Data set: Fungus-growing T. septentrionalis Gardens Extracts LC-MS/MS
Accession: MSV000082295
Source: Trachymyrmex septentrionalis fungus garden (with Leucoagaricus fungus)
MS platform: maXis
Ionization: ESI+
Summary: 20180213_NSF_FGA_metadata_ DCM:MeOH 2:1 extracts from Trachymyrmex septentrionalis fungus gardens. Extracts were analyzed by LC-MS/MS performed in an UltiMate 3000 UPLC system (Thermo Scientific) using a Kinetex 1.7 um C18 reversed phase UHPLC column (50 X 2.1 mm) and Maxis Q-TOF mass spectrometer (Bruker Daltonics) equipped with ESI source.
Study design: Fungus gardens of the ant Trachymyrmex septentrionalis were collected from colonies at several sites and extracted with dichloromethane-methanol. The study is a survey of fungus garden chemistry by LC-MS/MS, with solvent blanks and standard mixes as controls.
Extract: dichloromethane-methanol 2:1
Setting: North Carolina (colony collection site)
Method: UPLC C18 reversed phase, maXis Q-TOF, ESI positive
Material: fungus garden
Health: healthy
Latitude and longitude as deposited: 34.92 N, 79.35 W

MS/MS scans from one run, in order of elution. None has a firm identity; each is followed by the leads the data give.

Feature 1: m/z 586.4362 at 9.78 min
175.0130:0.035
189.1270:0.039
259.2251:0.036
263.2434:0.036
282.1653:0.037
306.1302:0.047
307.1263:0.035
324.2077:0.038
342.2267:0.069
362.1862:0.312 = C20H29NO3P+
363.1952:0.063
381.2599:0.050
418.2493:0.729 = C24H37NO3P+
419.2494:0.240
420.2540:0.034
474.2224:0.090
474.3138:1.000 = C28H45NO3P+
475.3162:0.381
530.3775:0.348 = C32H53NO3P+ (loss of C4H8)
531.3861:0.126 = C32H54NO3P+•
558.0125:0.246
586.4401:0.167 = C36H61NO3P+ precursor
Assignment: Ion C36H61NO3P+, likely [M+H]+ of C36H60NO3P; structure open. Class: Benzene and substituted derivatives. Estimated probability 0.80.
Structure candidates for C36H60NO3P [M+H]+, most likely first: CCCCN(CCCC)P(=O)(Oc1ccc(C(C)(C)C)cc1C(C)(C)C)Oc1ccc(C(C)(C)C)cc1C(C)(C)C (in silico) 11%; CC(C)(C)c1cc(C(C)(C)C)c(OP(N)(=O)Oc2c(C(C)(C)C)cc(C(C)(C)C)cc2C(C)(C)C)c(C(C)(C)C)c1 (in silico) 3%; other 86%

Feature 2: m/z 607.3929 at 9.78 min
147.1211:0.079
149.0914:0.103
189.1627:0.120 = C14H21+
191.1059:0.087
327.0853:0.414
328.0943:0.089
353.1588:0.115
391.2016:0.111 = C22H32O4P+
397.1574:0.928 = C23H26O4P+
398.1580:0.148
399.1679:0.125
467.2337:0.900 = C28H36O4P+
467.3193:0.096
468.2329:0.180
469.2402:0.121
537.3120:1.000 = C33H46O4P+ (loss of C5H10)
537.3991:0.109
538.3207:0.610 = C33H47O4P+•
538.4908:0.095
604.5439:0.105
605.4880:0.101
607.3963:0.264 = C38H56O4P+ precursor
Assignment: Ion formula probably C38H56O4P+. This scan alone may not settle the call. Estimated probability 0.70.

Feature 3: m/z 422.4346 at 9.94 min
97.0962:0.074
130.1645:0.058
131.1273:0.057
138.0366:0.047
139.1277:0.052
148.1106:0.062
181.0981:0.072
206.0875:0.065
227.7517:0.021
228.2283:0.028
235.0660:0.059
256.2650:0.040 = C16H34NO+
285.3019:0.064
338.8568:0.036
340.3565:1.000 = C22H46NO+ (loss of C6H10)
341.3591:0.145
341.7299:0.033
342.2514:0.024
342.3593:0.089
409.0336:0.039
420.3661:0.052
422.4328:0.446 = C28H56NO+ precursor
Assignment: Ion formula probably C28H56NO+. This scan alone may not settle the call. Estimated probability 0.79.
Structure candidates for C28H55NO [M+H]+, most likely first: N-cyclohexyldocosanamide, CCCCCCCCCCCCCCCCCCCCCC(=O)NC1CCCCC1 27%; other 73%

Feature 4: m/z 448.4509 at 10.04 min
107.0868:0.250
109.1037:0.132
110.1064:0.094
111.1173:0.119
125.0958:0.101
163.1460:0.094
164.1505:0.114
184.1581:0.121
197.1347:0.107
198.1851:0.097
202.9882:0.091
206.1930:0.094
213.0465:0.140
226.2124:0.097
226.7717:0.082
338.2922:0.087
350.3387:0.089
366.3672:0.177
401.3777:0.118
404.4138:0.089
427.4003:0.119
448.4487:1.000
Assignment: By mass alone: 111.1173 C8H15+, 107.0868 C8H11+. Formula: undetermined. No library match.

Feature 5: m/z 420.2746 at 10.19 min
109.0089:0.056
112.1176:0.065
167.9463:0.042
167.9934:1.000 = C7H6NS2+
168.1437:0.023
169.9922:0.189
171.9999:0.061
225.0395:0.067
298.1776:0.053
318.3122:0.022
324.9275:0.056
358.2305:0.042
417.4297:0.061
418.4073:0.040
Assignment: [M+H]+ of C25H41NS2; probably 2-octadecylsulfanyl-1,3-benzothiazole, CCCCCCCCCCCCCCCCCCSc1nc2ccccc2s1 or a near isomer. Estimated probability 0.71.
Structure candidates for C25H41NS2 [M+H]+, most likely first: 2-octadecylsulfanyl-1,3-benzothiazole, CCCCCCCCCCCCCCCCCCSc1nc2ccccc2s1 71%; other 29%

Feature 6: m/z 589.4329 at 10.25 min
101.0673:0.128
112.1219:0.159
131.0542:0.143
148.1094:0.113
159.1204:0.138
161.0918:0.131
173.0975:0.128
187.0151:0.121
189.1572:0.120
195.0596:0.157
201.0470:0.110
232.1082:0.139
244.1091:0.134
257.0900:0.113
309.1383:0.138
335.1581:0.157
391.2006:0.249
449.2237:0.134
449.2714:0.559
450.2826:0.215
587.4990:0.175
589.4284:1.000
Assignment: By mass alone: 161.0918 C6H13N2O3+. Formula: undetermined. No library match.

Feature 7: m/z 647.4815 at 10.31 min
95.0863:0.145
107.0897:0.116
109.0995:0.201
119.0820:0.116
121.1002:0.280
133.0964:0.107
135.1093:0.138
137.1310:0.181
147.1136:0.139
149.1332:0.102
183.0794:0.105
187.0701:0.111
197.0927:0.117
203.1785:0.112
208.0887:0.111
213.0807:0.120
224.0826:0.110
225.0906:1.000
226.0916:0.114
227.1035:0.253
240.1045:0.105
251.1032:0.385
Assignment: By mass alone: 149.1332 C11H17+, 133.0964 C5H13N2O2+, 95.0863 C7H11+. Formula: undetermined. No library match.

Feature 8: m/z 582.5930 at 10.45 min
119.9545:0.030
127.1142:0.030
241.0442:0.041
254.2491:0.048 = C16H32NO+
266.1883:0.037
268.2039:0.029
281.2953:0.212 = C18H37N2+
282.2778:1.000 = C18H36NO+
283.2809:0.220
299.2646:0.036
299.3053:0.344 = C18H39N2O+
300.3123:0.155
309.3259:0.048 = C20H41N2+
310.3145:0.051
311.3090:0.034
325.2130:0.038
341.3572:0.030
537.5295:0.131
538.5382:0.031
539.4768:0.044
541.4299:0.099
549.4725:0.030
Assignment: Ion formula probably C36H76N3O2+. This scan alone may not settle the call. Estimated probability 0.69.
Structure candidates for C36H72N2O2 [M+NH4]+, most likely first: N-[2-(hexadecanoylamino)ethyl]octadecanamide, CCCCCCCCCCCCCCCCCC(=O)NCCNC(=O)CCCCCCCCCCCCCCC 30%; other 70%

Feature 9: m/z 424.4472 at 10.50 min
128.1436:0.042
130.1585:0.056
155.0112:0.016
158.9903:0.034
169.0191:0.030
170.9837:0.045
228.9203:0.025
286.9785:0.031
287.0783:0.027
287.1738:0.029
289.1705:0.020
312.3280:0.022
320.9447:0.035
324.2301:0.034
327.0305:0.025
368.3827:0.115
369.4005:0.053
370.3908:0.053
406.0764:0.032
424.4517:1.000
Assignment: By mass alone: 130.1585 C8H20N+, 128.1436 C8H18N+. Formula: undetermined. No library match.

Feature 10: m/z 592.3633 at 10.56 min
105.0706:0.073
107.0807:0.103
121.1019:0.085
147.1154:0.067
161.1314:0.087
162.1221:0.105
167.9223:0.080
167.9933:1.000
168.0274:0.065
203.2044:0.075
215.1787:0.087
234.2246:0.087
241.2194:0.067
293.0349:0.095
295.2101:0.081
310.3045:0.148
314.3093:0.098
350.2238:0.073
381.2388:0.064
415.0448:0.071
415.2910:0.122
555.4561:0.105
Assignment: By mass alone: 121.1019 C9H13+, 107.0807 C3H11N2O2+, 105.0706 C8H9+. Formula: undetermined. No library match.

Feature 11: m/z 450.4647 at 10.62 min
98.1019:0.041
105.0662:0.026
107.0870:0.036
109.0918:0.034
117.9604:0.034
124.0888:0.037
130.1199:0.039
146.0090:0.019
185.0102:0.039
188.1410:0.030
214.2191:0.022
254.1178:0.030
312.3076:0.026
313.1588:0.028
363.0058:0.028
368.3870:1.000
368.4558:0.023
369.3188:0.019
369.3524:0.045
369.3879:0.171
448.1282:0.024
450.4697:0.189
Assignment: Ranked ion formulas (unconfirmed): C30H60NO+ 0.15. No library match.

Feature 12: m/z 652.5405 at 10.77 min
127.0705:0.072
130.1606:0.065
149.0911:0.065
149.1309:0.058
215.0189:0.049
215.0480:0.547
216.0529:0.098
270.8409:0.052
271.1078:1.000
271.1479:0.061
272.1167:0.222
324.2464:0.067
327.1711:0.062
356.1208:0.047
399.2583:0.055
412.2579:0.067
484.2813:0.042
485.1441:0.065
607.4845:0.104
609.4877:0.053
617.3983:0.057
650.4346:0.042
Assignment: Neutral losses: C2H7N to 607.4845. By mass alone: 149.0911 C5H13N2O3+. Formula: undetermined. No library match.

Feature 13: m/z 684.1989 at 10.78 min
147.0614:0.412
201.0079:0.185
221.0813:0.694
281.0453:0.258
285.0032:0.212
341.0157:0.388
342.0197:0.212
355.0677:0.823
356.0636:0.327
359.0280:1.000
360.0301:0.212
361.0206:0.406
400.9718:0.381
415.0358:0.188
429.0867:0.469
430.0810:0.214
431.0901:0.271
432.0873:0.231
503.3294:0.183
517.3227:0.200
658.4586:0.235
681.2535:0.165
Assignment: Reads as siloxane background ion. This scan alone may not settle the call. Estimated probability 0.93.

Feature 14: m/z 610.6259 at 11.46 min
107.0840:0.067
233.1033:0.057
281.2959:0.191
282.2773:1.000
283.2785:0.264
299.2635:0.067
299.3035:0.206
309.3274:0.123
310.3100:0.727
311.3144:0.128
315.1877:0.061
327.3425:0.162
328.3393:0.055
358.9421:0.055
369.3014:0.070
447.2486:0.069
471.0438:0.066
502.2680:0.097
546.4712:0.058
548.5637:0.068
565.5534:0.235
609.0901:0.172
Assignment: Ranked ion formulas (unconfirmed): C38H80N3O2+ 0.09. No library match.

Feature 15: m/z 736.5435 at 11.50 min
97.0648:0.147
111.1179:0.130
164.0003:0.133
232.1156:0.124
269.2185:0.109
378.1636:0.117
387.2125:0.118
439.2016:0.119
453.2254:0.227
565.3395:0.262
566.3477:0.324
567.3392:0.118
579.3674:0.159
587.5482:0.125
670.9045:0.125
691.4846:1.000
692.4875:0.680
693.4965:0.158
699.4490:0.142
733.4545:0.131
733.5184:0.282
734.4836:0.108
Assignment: Neutral losses: C2H7N to 691.4846. By mass alone: 111.1179 C8H15+. Formula: undetermined. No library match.

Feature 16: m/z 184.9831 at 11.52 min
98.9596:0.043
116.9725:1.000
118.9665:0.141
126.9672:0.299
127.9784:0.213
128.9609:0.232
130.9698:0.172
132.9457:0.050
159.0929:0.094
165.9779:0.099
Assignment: Reads as inorganic or metal-containing ion. Estimated probability 0.80.

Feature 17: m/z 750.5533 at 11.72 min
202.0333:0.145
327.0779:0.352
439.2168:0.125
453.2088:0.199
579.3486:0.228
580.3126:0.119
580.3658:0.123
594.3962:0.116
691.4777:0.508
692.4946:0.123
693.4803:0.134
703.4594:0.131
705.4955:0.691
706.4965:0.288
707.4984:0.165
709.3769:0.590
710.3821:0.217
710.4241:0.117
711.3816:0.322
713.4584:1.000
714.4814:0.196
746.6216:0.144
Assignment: Neutral losses: C2H7N to 705.4955, C3H9N to 691.4777. Formula: undetermined. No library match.

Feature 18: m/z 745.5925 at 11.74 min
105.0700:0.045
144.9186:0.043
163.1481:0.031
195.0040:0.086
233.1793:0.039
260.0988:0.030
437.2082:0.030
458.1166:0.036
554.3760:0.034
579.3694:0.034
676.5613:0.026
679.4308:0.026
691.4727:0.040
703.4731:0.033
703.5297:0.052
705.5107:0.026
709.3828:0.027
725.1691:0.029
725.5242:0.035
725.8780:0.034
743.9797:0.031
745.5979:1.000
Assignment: By mass alone: 163.1481 C12H19+, 105.0700 C8H9+. Formula: undetermined. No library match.

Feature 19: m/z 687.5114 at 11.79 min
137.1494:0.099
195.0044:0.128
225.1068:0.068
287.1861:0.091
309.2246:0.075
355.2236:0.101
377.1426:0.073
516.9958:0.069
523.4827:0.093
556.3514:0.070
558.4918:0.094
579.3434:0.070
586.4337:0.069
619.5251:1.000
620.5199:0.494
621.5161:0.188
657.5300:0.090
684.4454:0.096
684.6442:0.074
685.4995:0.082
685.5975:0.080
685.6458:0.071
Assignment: Reads as inorganic or metal-containing ion. This scan alone may not settle the call. Estimated probability 0.70.

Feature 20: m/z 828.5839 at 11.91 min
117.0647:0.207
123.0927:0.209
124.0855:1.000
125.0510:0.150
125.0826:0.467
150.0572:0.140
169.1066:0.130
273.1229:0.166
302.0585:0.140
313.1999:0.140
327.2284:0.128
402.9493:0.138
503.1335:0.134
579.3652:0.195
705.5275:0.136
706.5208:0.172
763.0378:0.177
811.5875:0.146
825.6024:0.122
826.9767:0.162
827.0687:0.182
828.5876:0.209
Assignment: By mass alone: 123.0927 C7H11N2+, 117.0647 C4H9N2O2+. Formula: undetermined. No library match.

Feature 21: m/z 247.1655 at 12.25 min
107.0606:0.137 = C6H7N2+
122.0917:0.078
123.8429:0.073
124.0868:1.000 = C6H10N3+
125.0726:0.059
125.0896:0.157
147.0914:0.056 = C9H11N2+
148.0875:0.222 = C8H10N3+ (loss of C4H9N3)
149.0939:0.047
153.1150:0.068
161.1080:0.053 = C10H13N2+ (loss of C2H6N4)
165.1098:0.092
166.1251:0.072
182.0610:0.052
188.0961:0.054
189.1345:0.056
190.0943:0.073
190.1157:0.046
202.1233:0.060
212.0987:0.045
231.1173:0.046
245.1720:0.059
Assignment: Ion formula probably C12H19N6+. This scan alone may not settle the call. Estimated probability 0.72.

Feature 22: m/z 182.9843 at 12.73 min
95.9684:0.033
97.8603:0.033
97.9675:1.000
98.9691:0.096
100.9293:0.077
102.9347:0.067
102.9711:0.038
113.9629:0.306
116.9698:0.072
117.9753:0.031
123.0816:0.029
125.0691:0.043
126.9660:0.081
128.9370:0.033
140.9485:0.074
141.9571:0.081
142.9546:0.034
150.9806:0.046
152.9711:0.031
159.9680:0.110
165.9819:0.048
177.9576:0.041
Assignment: Reads as inorganic or metal-containing ion. This scan alone may not settle the call. Estimated probability 0.78.

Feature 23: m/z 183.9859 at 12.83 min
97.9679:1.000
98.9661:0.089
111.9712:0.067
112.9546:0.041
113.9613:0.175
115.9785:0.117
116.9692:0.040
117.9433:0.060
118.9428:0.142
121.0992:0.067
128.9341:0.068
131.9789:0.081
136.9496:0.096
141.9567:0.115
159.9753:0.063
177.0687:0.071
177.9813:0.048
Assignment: Reads as inorganic or metal-containing ion. Estimated probability 0.80.

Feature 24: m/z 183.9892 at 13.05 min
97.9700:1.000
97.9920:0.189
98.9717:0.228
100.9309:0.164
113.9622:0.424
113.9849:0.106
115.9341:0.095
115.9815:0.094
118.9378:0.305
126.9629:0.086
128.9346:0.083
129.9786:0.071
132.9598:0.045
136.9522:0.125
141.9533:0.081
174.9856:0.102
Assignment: Reads as inorganic or metal-containing ion. This scan alone may not settle the call. Estimated probability 0.64.
